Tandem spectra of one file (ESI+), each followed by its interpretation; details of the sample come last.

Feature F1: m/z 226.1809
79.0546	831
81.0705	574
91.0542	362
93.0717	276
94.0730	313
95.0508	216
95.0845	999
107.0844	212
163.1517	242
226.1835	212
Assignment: Likely formula C13H23NO2 ([M+H]+, ion C13H24NO2+). Estimated probability 0.72. RT = 4.1 min

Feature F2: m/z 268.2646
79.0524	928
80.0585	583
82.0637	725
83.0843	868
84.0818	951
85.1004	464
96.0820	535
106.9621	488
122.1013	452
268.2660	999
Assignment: Fragments with one fitting formula: 96.0820 C6H10N+, 84.0818 C5H10N+, 83.0843 C6H11+. Formula: undetermined. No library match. RT = 4.2 min

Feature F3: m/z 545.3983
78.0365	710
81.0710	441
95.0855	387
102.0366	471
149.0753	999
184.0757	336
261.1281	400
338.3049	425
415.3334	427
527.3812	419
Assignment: Fragments with one fitting formula: 81.0710 C6H9+. Ranked ion formulas (unconfirmed): C29H57N2O5S+, score 0.51. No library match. RT = 4.2 min

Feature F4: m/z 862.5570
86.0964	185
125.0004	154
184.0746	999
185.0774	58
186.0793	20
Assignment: Best ion formula, uncertain: C46H82NNaO10P+. Another ion of the same compound would help confirm this. Estimated probability 0.61. RT = 4.2 min

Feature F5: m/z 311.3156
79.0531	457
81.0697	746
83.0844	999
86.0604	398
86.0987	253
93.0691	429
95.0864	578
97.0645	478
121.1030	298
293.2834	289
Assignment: Fragments with one fitting formula: 95.0864 C7H11+, 86.0604 C4H8NO+, 83.0844 C6H11+. Ranked ion formulas (unconfirmed): C18H39N4+, score 0.11. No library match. RT = 4.2 min

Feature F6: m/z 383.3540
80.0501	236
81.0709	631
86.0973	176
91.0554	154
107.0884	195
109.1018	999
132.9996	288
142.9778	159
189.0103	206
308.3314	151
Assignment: Fragments with one fitting formula: 109.1018 C8H13+, 81.0709 C6H9+, 80.0501 C5H6N+. Formula: undetermined. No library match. RT = 4.3 min

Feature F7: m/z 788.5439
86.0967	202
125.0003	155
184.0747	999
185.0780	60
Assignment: Likely the lipid PS 36:2 (C42H78NO10P, [M+H]+). Estimated probability 0.85. RT = 4.3 min

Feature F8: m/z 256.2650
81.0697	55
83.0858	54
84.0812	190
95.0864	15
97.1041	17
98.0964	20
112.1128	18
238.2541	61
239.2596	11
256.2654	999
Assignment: Neutral losses: H2O to 238.2541. Best ion formula, uncertain: C16H34NO+. Estimated probability 0.78. RT = 4.3 min

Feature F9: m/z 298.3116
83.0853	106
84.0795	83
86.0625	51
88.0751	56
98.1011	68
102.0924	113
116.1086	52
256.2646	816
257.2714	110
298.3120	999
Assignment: Neutral losses: C3H6 to 256.2646. Likely formula C19H39NO ([M+H]+, ion C19H40NO+). This scan alone may not settle the call. Estimated probability 0.85. RT = 4.3 min.
Chance of each structure for C19H39NO [M+H]+: Hexadecanoic acid propylamide, CCCCCCCCCCCCCCCC(=O)NCCC (0.25) | Palmitoylisopropylamide, CCCCCCCCCCCCCCCC(=O)NC(C)C (0.03) | something else (0.72)

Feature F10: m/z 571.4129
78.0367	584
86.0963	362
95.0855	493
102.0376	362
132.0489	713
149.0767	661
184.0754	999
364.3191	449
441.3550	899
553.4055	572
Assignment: Neutral losses: H2O to 553.4055. Fragments with one fitting formula: 86.0963 C5H12N+. Formula: undetermined. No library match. RT = 4.3 min

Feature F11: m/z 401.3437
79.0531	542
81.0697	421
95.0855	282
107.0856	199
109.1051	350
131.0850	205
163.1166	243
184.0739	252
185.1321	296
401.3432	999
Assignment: Formula: undetermined. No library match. RT = 4.4 min

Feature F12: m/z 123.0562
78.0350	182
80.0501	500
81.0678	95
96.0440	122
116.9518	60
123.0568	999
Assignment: Neutral losses: HNCO to 80.0501, CH3NO to 78.0350. [M+H]+ of C6H6N2O, probably Nicotinamide, NC(=O)c1cccnc1. Class: Pyridines and derivatives. This scan alone may not settle the call. Estimated probability 0.79. RT = 4.4 min.
Chance of each structure for C6H6N2O [M+H]+: Nicotinamide, NC(=O)c1cccnc1 (0.79) | something else (0.21)

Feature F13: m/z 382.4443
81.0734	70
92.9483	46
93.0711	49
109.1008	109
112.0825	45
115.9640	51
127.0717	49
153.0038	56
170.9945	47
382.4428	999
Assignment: Fragments with one fitting formula: 93.0711 C7H9+. Formula: undetermined. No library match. RT = 4.4 min

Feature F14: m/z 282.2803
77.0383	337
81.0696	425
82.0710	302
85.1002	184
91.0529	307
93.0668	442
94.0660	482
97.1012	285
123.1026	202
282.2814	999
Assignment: Best ion formula, uncertain: C18H36NO+. RT = 4.5 min

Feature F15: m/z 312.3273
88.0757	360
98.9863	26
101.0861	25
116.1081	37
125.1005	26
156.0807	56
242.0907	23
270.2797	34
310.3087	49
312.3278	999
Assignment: Best ion formula, uncertain: C20H42NO+. Estimated probability 0.56. RT = 4.5 min

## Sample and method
Organism or sample type: Mus musculus
MS platform: maXis
Preparation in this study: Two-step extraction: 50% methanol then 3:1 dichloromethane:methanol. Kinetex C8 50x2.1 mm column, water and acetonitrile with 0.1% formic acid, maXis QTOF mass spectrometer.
Material: heart tissue
Health: uninfected control
Study: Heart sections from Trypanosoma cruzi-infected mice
